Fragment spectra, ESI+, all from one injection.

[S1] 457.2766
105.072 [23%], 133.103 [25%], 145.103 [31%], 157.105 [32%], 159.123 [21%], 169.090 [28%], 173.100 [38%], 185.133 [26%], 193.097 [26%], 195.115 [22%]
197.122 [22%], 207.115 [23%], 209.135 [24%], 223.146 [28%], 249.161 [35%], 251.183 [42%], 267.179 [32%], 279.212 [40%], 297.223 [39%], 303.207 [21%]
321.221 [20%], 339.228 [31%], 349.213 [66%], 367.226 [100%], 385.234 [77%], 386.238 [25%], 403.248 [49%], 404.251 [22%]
Best ion formula, uncertain: C24H41O8+. It comes off at 218 s.

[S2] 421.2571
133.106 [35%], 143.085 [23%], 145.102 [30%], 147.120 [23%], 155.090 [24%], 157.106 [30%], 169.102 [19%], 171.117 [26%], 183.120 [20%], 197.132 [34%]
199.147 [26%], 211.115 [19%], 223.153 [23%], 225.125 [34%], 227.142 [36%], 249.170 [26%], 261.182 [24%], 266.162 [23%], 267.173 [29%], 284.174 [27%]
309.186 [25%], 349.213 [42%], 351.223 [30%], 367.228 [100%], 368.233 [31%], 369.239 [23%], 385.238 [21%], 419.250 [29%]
Best ion formula, uncertain: C24H37O6+. It comes off at 227 s.

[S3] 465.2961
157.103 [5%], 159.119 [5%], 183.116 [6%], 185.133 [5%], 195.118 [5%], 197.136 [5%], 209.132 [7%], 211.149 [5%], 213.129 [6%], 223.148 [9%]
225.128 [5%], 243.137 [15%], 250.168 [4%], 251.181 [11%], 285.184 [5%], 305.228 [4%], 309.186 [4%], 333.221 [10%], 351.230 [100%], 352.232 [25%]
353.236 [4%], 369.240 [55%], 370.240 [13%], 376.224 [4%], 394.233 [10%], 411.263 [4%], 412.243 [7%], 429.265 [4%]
No formula scored well. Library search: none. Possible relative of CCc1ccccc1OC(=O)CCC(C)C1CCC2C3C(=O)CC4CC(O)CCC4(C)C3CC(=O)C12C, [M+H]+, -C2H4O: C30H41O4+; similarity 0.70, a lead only. It comes off at 229 s.

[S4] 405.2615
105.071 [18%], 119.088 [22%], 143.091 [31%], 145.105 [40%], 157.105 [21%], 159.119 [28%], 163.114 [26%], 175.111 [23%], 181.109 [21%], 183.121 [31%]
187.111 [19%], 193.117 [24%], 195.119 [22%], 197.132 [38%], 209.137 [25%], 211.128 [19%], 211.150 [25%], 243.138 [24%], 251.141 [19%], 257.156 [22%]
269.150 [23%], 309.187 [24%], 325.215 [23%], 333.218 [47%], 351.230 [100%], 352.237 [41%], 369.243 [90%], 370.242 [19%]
Likely formula C24H36O5 ([M+H]+, ion C24H37O5+). Likely class: Steroids and steroid derivatives. It comes off at 231 s.
Assigned peaks: 105.071 C8H9+; 175.111 C12H15O+; 187.111 C13H15O+; 197.132 C15H17+; 209.137 C9H21O5+; 243.138 C16H19O2+; 309.187 C21H25O2+ loss of C3H12O3; 325.215 C22H29O2+ loss of C2H8O3; 333.218 C24H29O+ loss of H8O4; 351.230 C24H31O2+ loss of 3 H2O; 369.243 C24H33O3+ loss of 2 H2O

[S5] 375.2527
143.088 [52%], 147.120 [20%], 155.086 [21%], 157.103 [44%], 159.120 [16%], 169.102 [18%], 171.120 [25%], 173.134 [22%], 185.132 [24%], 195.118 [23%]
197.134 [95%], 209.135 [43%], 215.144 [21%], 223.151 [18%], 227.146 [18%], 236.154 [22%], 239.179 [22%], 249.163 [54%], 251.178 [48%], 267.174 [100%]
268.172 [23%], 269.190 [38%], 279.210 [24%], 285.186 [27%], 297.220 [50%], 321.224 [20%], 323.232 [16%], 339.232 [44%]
Best ion formula, uncertain: C23H35O4+. Some main peaks are unassigned, so the spectrum may be mixed. It comes off at 232 s.

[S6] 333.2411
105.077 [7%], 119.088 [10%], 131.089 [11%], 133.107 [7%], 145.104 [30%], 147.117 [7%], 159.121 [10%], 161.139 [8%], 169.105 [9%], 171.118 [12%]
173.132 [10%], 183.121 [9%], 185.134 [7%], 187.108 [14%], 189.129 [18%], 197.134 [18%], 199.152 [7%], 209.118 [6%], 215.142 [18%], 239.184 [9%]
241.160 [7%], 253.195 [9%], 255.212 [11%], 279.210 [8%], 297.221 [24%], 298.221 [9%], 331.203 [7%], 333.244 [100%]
Composition C21H33O3+; not identified further. It comes off at 235 s.

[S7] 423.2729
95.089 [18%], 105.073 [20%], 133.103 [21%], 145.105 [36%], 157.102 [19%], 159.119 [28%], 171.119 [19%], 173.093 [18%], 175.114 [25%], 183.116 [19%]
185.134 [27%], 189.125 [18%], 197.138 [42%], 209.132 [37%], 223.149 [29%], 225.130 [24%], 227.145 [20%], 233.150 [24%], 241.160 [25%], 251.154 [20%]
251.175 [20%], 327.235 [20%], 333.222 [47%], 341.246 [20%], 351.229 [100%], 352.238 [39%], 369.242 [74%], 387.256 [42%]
Likely formula C24H38O6 ([M+H]+, ion C24H39O6+). Likely class: Steroids and steroid derivatives. It comes off at 241 s.
Assigned peaks: 157.102 C12H13+; 183.116 C14H15+; 185.134 C14H17+; 209.132 C16H17+; 223.149 C17H19+; 333.222 C24H29O+ loss of H10O5; 341.246 C23H33O2+ loss of CH6O4; 351.229 C24H31O2+ loss of H8O4; 369.242 C24H33O3+ loss of 3 H2O; 387.256 C24H35O4+ loss of 2 H2O
Possible structures for C24H38O6 [M+H]+ (probability): CC(CCC(=O)O)C1CCC2C3C(O)CC4CC(O)CCC4(C)C3C(=O)C(O)C12C (4%); CC(CCC(=O)O)C1CCC2C3C(=O)C(O)C4CC(O)CCC4(C)C3CC(O)C12C (4%); CC(CCC(=O)O)C1CCC2C3C(O)CC4CC(=O)C(O)CC4(C)C3CC(O)C12C (3%); not listed (89%)

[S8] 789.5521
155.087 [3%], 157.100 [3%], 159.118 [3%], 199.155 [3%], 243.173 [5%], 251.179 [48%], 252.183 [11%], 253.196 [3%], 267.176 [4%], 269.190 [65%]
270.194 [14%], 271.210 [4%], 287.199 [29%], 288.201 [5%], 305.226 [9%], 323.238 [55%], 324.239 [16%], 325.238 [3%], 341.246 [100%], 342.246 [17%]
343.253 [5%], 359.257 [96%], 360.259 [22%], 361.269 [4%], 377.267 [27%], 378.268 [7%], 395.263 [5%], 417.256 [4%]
Best ion formula, uncertain: C46H77O10+. It comes off at 244 s.
Assigned peaks: 243.173 C17H23O+; 251.179 C19H23+; 267.176 C19H23O+; 269.190 C19H25O+; 287.199 C19H27O2+; 305.226 C23H29+; 323.238 C23H31O+; 341.246 C23H33O2+; 359.257 C23H35O3+; 377.267 C23H37O4+; 395.263 C19H39O8+; 417.256 C32H33+

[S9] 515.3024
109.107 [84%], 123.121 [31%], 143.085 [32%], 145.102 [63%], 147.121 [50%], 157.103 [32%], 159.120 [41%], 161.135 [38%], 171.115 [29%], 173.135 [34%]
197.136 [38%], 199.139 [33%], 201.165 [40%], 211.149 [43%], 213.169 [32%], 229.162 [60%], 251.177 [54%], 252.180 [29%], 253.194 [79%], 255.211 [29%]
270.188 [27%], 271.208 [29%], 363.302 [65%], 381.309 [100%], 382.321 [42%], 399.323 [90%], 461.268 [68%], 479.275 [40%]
Composition C27H47O7S+; not identified further. Likely class: Steroids and steroid derivatives. It comes off at 272 s.
Assigned peaks: 143.085 C11H11+; 145.102 C11H13+; 147.121 C8H19S+; 157.103 C9H17S+; 159.120 C9H19S+; 161.135 C9H21S+; 171.115 C13H15+; 173.135 C10H21S+; 197.136 C12H21S+; 229.162 C13H25OS+; 251.177 C19H23+; 253.194 C19H25+; 255.211 C19H27+; 271.208 C16H31OS+; 461.268 C27H41O4S+ loss of 3 H2O

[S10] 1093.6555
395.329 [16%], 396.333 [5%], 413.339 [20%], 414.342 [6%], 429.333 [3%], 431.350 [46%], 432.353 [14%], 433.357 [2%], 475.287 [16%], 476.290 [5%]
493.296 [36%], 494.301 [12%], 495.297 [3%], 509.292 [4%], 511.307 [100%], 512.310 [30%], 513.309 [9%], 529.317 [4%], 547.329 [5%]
Likely formula C28H50O8S ([2M+H]+, ion C56H101O16S2+). This ion alone may not settle the call. It comes off at 281 s.
Assigned peaks: 395.329 C28H43O+; 413.339 C28H45O2+; 431.350 C28H47O3+

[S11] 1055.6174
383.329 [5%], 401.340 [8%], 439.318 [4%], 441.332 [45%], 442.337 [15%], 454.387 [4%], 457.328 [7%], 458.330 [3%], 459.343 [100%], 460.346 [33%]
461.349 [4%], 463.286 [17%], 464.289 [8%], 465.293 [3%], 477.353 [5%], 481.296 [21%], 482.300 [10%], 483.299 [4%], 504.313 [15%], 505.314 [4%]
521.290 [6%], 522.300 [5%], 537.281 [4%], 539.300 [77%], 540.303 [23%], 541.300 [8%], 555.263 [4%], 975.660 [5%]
Best ion formula, uncertain: C54H96NaO14S2+. It comes off at 305 s.
Assigned peaks: 975.660 C54H96NaO11S+ loss of SO3

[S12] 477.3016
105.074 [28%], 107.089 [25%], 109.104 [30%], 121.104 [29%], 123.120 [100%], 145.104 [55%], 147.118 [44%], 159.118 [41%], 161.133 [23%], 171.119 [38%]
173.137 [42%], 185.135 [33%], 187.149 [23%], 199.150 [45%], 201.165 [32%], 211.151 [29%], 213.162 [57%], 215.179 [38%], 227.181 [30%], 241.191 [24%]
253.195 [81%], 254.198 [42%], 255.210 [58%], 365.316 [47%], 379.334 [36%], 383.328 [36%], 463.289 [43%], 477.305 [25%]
By mass alone: 161.133 C12H17+, 147.118 C11H15+. No formula scored well. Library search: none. It comes off at 315 s.

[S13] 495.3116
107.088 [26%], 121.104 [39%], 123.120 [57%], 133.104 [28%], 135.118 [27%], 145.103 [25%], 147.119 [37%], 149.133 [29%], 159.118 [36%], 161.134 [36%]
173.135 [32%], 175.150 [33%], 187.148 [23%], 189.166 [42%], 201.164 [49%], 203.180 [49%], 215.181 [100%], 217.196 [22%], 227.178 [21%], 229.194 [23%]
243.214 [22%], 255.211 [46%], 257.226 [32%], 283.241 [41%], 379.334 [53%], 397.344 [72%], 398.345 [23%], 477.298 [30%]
By mass alone: 149.133 C11H17+. No formula scored well. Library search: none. It comes off at 323 s.

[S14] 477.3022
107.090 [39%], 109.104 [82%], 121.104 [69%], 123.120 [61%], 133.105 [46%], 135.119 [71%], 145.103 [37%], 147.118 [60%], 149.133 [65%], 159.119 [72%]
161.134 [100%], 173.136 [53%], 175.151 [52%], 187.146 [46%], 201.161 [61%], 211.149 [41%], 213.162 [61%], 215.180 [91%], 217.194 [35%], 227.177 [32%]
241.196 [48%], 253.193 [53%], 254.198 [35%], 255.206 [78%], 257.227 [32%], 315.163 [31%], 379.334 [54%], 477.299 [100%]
By mass alone: 149.133 C11H17+. No formula scored well. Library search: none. It comes off at 323 s.

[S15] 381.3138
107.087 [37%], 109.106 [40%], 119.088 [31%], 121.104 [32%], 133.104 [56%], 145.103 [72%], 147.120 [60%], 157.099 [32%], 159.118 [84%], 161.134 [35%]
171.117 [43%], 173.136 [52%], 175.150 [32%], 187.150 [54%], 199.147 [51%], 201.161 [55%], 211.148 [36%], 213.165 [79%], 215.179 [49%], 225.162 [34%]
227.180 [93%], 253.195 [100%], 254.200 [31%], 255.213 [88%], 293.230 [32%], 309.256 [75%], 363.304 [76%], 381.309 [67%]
Mass differences fit H2O to 363.304. By mass alone: 171.117 C13H15+. No formula scored well. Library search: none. It comes off at 343 s.

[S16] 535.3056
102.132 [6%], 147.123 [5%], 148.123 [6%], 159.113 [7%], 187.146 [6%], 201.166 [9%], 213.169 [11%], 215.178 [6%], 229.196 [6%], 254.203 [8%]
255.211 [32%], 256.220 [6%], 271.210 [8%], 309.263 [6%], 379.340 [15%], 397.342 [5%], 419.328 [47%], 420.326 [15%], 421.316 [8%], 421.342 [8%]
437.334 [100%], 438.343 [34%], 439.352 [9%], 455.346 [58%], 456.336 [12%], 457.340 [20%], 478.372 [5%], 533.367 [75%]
By mass alone: 147.123 C5H15N4O+. No formula scored well. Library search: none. It comes off at 363 s.

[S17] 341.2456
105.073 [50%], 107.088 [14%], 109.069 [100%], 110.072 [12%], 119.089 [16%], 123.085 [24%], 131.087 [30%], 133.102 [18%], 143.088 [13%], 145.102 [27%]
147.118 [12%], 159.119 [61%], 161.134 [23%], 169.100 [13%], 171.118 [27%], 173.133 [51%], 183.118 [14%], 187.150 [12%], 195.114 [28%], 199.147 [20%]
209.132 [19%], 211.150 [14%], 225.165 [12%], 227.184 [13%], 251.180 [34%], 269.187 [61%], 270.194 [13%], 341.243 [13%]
By mass alone: 145.102 C11H13+. No formula scored well. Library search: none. It comes off at 377 s.

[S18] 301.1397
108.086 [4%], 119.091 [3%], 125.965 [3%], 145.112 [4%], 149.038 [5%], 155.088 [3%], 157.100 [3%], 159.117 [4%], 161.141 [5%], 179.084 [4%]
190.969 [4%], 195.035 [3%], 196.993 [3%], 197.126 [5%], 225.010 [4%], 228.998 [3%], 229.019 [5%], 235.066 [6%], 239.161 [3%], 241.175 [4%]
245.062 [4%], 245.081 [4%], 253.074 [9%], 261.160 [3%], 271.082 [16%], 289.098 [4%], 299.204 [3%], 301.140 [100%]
Best ion formula, uncertain: C16H22NaO4+. A better scan would help confirm this. It comes off at 380 s.

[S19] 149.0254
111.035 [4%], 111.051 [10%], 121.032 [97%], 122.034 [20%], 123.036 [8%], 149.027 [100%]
Tentative formulas, best first: C5H9O3S+, score 0.27. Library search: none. It comes off at 381 s.

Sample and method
Source given for the study: animalia
MS platform: maXis
Preparation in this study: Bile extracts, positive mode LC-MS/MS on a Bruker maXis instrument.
Method: positive mode LC-MS/MS, maXis
Material: bile
Study: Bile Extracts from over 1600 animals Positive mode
